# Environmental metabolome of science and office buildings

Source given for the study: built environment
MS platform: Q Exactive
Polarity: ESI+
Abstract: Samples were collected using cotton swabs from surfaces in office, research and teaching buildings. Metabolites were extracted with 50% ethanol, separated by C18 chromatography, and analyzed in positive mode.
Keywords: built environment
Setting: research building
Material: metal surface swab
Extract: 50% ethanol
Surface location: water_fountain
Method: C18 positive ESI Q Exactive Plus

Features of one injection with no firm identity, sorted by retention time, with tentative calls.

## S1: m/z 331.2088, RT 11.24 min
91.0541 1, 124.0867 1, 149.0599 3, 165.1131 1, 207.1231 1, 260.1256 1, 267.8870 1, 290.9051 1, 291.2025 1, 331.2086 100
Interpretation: Fragments with one fitting formula: 165.1131 C8H13N4+, 124.0867 C6H10N3+, 91.0541 C7H7+. No confident formula. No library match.

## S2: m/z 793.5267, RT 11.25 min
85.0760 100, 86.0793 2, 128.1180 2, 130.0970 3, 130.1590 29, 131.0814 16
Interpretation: Fragments with one fitting formula: 131.0814 C5H11N2O2+, 130.1590 C8H20N+, 85.0760 C4H9N2+. No confident formula. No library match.

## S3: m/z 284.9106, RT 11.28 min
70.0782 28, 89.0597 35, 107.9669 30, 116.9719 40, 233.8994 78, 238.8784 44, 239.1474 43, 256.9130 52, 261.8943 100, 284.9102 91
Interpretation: Reads as inorganic or metal-containing ion.
